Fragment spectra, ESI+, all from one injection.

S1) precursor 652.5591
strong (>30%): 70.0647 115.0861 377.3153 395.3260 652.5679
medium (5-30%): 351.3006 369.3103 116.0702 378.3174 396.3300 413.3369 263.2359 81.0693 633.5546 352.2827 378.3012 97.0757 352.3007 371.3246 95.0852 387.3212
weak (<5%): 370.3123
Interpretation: Small ions: 116.0702 C5H10NO2+, 115.0861 C5H11N2O+, 97.0757 C5H9N2+, 95.0852 C7H11+, 81.0693 C6H9+, 70.0647 C4H8N+. Often a marker: 70.0647 (proline immonium); isomers are possible. Retention 15.4 min.

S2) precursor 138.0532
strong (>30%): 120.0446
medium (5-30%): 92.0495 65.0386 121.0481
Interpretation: Small ions: 92.0495 C6H6N+, 65.0386 C5H5+. Retention 6.9 min.

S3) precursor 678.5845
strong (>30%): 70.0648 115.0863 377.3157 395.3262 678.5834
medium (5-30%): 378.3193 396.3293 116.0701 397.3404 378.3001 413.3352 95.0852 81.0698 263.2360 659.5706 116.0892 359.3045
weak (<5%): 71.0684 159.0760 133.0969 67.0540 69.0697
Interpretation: Tentatively CCCCCCCCC=CCCCCCCCC(=O)OC(C=CCCCCCCCC)CCCCCCC(=O)NC(CCCN)C(=O)O or a related isomer (C41H76N2O5, [M+H]+). The selected precursor is its M+1 isotope peak. (p = 0.52). Retention 16.0 min.

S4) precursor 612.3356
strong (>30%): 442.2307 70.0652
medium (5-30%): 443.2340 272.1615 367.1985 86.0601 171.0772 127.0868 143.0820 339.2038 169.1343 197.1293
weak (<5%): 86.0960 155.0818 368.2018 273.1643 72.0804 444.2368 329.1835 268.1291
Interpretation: Small ions: 169.1343 C9H17N2O+, 86.0601 C4H8NO+, 70.0652 C4H8N+. Often a marker: 70.0652 (proline immonium); isomers are possible. Retention 7.2 min.

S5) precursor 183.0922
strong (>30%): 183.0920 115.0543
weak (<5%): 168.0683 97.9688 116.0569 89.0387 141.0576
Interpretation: Likely Harman, Cc1nccc2c1[nH]c1ccccc12 (C12H10N2, [M+H]+). Likely class: Harmala alkaloids. (p = 0.79). Retention 8.1 min.
Structure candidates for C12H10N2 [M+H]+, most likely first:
  Harman, Cc1nccc2c1[nH]c1ccccc12 0.79
  none of these 0.21
Peaks:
  183.0920 precursor
  168.0683 C11H8N2+•
  115.0543 C9H7+ (C3H4N2 lost)
  89.0387 C7H5+ (C5H6N2 lost)

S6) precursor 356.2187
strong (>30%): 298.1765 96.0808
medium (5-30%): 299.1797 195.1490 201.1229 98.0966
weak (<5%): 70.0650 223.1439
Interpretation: Small ions: 98.0966 C6H12N+, 96.0808 C6H10N+. Ranked ion formulas (unconfirmed): C17H30N3O5+ 0.49. Retention 6.0 min.

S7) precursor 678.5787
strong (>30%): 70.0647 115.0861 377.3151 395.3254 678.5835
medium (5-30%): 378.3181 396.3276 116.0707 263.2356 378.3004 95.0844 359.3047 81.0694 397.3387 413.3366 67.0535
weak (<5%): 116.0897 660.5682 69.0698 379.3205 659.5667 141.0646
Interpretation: Tentatively CCCCC=CCC=CCCCCCCCC(=O)OC(C=CCCCCCCCC)CCCCCCC(=O)NC(CCCN)C(=O)O or a related isomer (C40H72N2O5, [M+NH4]+). (p = 0.63). Retention 15.4 min.
Structure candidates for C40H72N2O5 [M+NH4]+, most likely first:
  CCCCC=CCC=CCCCCCCCC(=O)OC(C=CCCCCCCCC)CCCCCCC(=O)NC(CCCN)C(=O)O 0.63
  none of these 0.37
Peaks:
  678.5835 precursor
  660.5682 C40H74N3O4+ (H2O lost)
  413.3366 C23H45N2O4+
  395.3254 C23H43N2O3+
  378.3004 C23H40NO3+
  377.3151 C23H41N2O2+
  359.3047 C23H39N2O+
  116.0707 C5H10NO2+
  115.0861 C5H11N2O+
  95.0844 C7H11+
  81.0694 C6H9+
  70.0647 C4H8N+
  67.0535 C5H7+

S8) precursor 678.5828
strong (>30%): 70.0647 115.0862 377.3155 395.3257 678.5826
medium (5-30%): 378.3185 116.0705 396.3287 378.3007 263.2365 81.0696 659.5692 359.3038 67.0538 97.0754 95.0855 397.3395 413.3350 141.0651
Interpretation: Tentatively CCCCCCCCC=CCCCCCCCC(=O)OC(C=CCCCCCCCC)CCCCCCC(=O)NC(CCCN)C(=O)O or a related isomer (C41H76N2O5, [M+H]+). The selected precursor is its M+1 isotope peak. (p = 0.51). Retention 14.8 min.

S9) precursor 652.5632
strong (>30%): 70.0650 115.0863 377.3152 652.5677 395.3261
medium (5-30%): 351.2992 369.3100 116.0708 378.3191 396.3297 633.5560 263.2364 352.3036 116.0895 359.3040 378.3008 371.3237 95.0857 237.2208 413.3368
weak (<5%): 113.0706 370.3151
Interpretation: Small ions: 116.0708 C5H10NO2+, 115.0863 C5H11N2O+, 95.0857 C7H11+, 70.0650 C4H8N+. Often a marker: 70.0650 (proline immonium); isomers are possible. Ranked ion formulas (unconfirmed): C38H74N3O5+ 0.27. Retention 16.0 min.

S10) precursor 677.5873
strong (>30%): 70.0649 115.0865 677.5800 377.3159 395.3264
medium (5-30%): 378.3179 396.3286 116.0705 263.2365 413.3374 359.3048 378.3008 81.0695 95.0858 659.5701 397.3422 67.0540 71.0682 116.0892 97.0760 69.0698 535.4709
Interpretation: Small ions: 116.0705 C5H10NO2+, 115.0865 C5H11N2O+, 97.0760 C5H9N2+, 95.0858 C7H11+, 81.0695 C6H9+, 70.0649 C4H8N+, 69.0698 C5H9+, 67.0540 C5H7+. Often a marker: 70.0649 (proline immonium); isomers are possible. Retention 16.6 min.

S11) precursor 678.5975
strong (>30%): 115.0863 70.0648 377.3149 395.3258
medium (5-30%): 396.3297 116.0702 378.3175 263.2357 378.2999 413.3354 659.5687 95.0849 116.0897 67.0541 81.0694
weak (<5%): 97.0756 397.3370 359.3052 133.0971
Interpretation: Small ions: 116.0702 C5H10NO2+, 115.0863 C5H11N2O+, 95.0849 C7H11+, 81.0694 C6H9+, 70.0648 C4H8N+, 67.0541 C5H7+. Often a marker: 70.0648 (proline immonium); isomers are possible. Retention 15.3 min.

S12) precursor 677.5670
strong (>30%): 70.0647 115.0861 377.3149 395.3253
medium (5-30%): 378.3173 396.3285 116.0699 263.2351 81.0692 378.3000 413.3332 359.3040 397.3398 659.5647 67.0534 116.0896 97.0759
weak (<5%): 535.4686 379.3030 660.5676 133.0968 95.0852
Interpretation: Small ions: 116.0699 C5H10NO2+, 115.0861 C5H11N2O+, 97.0759 C5H9N2+, 81.0692 C6H9+, 70.0647 C4H8N+. Often a marker: 70.0647 (proline immonium); isomers are possible. Retention 15.3 min.

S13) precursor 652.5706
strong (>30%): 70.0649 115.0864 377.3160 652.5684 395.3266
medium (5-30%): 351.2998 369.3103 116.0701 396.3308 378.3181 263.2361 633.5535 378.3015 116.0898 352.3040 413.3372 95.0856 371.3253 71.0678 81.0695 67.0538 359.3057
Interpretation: C39H75N2O5+; most likely C39H74N2O5 as [M+H]+. No structure assigned. Likely class: Carboxylic acids and derivatives. The selected precursor is its M+1 isotope peak. (p = 0.85). Retention 15.8 min.

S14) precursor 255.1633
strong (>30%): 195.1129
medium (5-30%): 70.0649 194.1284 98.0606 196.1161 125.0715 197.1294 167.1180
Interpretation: C11H20N5O2+; most likely C11H19N5O2 as [M+H]+. No structure assigned. The selected precursor is its M+1 isotope peak. (p = 0.73). Retention 4.3 min.

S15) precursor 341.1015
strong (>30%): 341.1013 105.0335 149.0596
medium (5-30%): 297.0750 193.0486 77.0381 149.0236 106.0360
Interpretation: C19H17O6+; most likely C19H16O6 as [M+H]+. No structure assigned. (p = 0.84). Retention 16.4 min.
Structure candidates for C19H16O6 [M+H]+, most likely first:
  C=COC(=O)c1ccc(C(=O)OCCOC(=O)c2ccccc2)cc1 0.16
  (8-hydroxy-2-oxo-4-propan-2-yloxychromen-3-yl) benzoate, CC(C)Oc1c(OC(=O)c2ccccc2)c(=O)oc2c(O)cccc12 0.03
  none of these 0.81
Peaks:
  341.1013 precursor
  297.0750 C17H13O5+ (C2H4O lost)
  193.0486 C10H9O4+ (C9H8O2 lost)
  149.0596 C9H9O2+ (C10H8O4 lost)
  149.0236 C8H5O3+ (C11H12O3 lost)
  105.0335 C7H5O+
  77.0381 C6H5+

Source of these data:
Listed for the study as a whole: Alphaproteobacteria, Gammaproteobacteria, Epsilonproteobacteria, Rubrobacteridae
Acquired on: maXis
Preparation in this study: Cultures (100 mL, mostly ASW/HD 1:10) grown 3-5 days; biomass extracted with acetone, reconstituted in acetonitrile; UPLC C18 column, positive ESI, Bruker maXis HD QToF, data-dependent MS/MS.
Run details: extract: acetone extract of biomass; material: bacterial cells; method: C18 reversed phase, positive ESI, maXis QToF
Title: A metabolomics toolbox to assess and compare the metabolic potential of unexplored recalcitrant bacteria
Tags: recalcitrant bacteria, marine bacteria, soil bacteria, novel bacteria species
